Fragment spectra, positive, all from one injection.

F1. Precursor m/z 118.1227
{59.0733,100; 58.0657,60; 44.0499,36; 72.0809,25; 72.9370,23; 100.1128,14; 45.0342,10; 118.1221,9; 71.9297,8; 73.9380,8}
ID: Neutral losses: H2O to 100.1128, C2H6O to 72.0809. [M+H]+ of C6H15NO; best candidate, uncertain: N,N-Diethylethanolamine, CCN(CC)CCO. This spectrum alone may not be enough to confirm it. Confidence 0.54.
Ranked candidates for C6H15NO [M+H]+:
- N,N-Diethylethanolamine, CCN(CC)CCO: 54%
- something else: 46%

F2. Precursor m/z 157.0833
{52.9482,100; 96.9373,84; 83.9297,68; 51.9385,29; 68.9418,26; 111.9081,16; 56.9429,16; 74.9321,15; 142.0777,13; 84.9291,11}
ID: Reads as inorganic or metal-containing ion. Confidence 0.80.

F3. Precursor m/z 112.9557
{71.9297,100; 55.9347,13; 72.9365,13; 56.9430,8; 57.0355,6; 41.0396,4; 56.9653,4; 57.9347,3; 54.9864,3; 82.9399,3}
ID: Reads as inorganic or metal-containing ion. Confidence 0.80.

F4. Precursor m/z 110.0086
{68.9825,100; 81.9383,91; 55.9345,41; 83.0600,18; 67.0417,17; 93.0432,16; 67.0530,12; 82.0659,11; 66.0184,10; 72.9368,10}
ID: Reads as inorganic or metal-containing ion. Confidence 0.80.

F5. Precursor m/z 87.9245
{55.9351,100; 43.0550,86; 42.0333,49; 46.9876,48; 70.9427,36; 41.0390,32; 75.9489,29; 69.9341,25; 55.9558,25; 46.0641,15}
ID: Unknown.

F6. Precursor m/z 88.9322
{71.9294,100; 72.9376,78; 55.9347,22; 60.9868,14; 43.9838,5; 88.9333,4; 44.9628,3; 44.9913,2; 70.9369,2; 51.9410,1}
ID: Reads as inorganic or metal-containing ion. Confidence 0.80.

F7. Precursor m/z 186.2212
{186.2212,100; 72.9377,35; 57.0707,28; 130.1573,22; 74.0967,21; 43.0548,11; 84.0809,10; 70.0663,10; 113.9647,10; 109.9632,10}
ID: Neutral losses: C4H8 to 130.1573. Ion formula C12H28N+; adduct and structure open.

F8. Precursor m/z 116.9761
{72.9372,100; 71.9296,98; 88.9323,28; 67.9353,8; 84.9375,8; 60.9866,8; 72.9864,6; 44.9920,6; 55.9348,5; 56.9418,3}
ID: Reads as inorganic or metal-containing ion. Confidence 0.80.

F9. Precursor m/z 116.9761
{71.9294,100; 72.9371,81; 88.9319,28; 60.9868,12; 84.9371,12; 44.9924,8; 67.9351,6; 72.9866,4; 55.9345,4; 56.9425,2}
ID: Reads as inorganic or metal-containing ion. Confidence 0.80.

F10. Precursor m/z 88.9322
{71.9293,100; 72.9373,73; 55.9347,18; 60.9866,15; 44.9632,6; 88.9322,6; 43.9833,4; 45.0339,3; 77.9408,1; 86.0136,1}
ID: Reads as inorganic or metal-containing ion. Confidence 0.80.

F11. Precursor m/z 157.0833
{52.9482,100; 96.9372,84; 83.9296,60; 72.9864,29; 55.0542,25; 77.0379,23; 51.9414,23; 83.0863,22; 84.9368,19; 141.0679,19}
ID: Not annotated.

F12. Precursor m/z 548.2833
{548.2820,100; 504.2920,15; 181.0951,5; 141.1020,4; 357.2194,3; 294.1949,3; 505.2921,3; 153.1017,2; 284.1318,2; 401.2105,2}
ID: Neutral losses: CO2 to 504.2920. Small ions: 153.1017 C8H13N2O+, 141.1020 C7H13N2O+.

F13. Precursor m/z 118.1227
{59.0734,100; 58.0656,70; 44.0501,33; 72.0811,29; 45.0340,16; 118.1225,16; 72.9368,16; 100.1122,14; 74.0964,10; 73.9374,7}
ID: Neutral losses: H2O to 100.1122, C2H6O to 72.0811. [M+H]+ of C6H15NO, probably N,N-Diethylethanolamine, CCN(CC)CCO. Likely class: Organonitrogen compounds. Confidence 0.79.
Ranked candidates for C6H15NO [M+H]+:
- N,N-Diethylethanolamine, CCN(CC)CCO: 79%
- something else: 21%

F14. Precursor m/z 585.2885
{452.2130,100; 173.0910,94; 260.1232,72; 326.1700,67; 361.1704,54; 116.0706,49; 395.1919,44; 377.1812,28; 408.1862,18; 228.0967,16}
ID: Ion formula probably C25H41N6O10+. Confidence 0.58.

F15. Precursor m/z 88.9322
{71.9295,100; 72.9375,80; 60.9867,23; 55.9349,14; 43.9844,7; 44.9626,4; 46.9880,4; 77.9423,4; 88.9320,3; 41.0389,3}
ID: Reads as inorganic or metal-containing ion. Confidence 0.80.

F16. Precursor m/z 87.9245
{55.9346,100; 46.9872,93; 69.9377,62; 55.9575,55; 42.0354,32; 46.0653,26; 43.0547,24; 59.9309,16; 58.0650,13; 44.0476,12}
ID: Reads as inorganic or metal-containing ion. Confidence 0.80.

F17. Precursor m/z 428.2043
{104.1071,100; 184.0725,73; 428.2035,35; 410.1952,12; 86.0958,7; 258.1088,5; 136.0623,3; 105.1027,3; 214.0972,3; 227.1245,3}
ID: Probably LPC 9:1;O2, C17H34NO9P, as [M+H]+. Confidence 0.75.

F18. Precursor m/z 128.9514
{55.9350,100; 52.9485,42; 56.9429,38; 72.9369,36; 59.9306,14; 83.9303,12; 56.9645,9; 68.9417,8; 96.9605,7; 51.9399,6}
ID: Reads as inorganic or metal-containing ion. Confidence 0.80.

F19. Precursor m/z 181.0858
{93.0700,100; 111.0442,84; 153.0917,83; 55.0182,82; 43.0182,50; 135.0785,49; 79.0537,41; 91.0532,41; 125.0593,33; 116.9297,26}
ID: Neutral losses: CO to 153.0917. Ion formula probably C10H13O3+. This spectrum alone may not be enough to confirm it. Confidence 0.82.

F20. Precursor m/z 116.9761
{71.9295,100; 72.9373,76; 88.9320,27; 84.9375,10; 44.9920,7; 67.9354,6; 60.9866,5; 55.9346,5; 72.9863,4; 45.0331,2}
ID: Reads as inorganic or metal-containing ion. Confidence 0.80.

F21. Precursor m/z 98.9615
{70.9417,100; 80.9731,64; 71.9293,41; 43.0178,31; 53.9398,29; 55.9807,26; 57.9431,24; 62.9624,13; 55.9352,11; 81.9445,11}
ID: Reads as inorganic or metal-containing ion. Confidence 0.80.

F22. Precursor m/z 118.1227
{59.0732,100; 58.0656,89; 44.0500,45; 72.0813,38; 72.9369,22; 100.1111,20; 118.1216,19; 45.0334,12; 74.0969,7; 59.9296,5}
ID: Neutral losses: H2O to 100.1111, C2H6O to 72.0813. [M+H]+ of C6H15NO, probably N,N-Diethylethanolamine, CCN(CC)CCO. Likely class: Organonitrogen compounds. Confidence 0.79.
Ranked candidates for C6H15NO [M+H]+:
- N,N-Diethylethanolamine, CCN(CC)CCO: 79%
- something else: 21%

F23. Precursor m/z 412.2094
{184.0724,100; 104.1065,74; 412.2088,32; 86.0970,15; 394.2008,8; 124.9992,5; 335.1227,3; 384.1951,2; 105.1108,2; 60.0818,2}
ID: A weak lead: LPC 9:1;O, C17H34NO8P, [M+H]+. Confidence 0.74.

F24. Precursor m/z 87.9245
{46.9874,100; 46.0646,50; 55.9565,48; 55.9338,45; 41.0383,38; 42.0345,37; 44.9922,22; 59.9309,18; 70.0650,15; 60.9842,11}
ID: No confident match or formula.

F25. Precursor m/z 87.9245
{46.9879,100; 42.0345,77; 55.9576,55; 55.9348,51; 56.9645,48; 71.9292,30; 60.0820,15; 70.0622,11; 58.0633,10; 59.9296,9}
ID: Reads as inorganic or metal-containing ion. Confidence 0.80.

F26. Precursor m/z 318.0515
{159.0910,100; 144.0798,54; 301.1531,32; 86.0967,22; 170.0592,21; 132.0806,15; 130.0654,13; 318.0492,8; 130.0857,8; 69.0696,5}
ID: Small ions: 144.0798 C10H10N+, 132.0806 C9H10N+, 86.0967 C5H12N+.

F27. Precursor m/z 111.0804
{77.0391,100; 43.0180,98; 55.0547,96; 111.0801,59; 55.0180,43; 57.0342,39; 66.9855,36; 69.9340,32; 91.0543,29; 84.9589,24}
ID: Neutral losses: C4H8 to 55.0180, C5H8 to 43.0180. Ion formula probably C7H11O+. This spectrum alone may not be enough to confirm it. Confidence 0.83.

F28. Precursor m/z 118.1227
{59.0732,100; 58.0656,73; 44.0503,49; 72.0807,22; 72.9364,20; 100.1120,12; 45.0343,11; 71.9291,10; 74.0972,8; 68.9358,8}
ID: Neutral losses: H2O to 100.1120, C2H6O to 72.0807. [M+H]+ of C6H15NO; best candidate, uncertain: N,N-Diethylethanolamine, CCN(CC)CCO. This spectrum alone may not be enough to confirm it. Confidence 0.55.
Ranked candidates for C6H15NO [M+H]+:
- N,N-Diethylethanolamine, CCN(CC)CCO: 55%
- something else: 45%

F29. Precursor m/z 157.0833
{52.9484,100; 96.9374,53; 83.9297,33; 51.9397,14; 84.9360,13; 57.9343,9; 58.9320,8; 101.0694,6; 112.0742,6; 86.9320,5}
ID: Reads as inorganic or metal-containing ion. Confidence 0.80.

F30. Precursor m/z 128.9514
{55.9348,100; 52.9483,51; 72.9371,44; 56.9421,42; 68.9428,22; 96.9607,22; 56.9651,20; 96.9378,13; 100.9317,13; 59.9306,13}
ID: Reads as inorganic or metal-containing ion. Confidence 0.80.

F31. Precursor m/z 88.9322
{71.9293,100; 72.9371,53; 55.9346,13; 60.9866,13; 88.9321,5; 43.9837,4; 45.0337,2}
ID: Reads as inorganic or metal-containing ion. Confidence 0.80.

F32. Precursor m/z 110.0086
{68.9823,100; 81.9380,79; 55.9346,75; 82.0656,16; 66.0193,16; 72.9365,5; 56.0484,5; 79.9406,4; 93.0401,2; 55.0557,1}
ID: Reads as inorganic or metal-containing ion. Confidence 0.80.

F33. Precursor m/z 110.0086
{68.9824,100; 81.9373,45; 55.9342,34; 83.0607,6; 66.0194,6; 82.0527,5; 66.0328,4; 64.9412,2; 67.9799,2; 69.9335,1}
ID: Reads as inorganic or metal-containing ion. Confidence 0.80.

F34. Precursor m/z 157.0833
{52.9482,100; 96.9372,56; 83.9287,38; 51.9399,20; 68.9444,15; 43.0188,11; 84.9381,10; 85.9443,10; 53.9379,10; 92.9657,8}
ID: Reads as inorganic or metal-containing ion. Confidence 0.80.

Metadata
Organism or sample type: Homo sapiens
Acquired on: 6545 Q-TOF LC/MS
Study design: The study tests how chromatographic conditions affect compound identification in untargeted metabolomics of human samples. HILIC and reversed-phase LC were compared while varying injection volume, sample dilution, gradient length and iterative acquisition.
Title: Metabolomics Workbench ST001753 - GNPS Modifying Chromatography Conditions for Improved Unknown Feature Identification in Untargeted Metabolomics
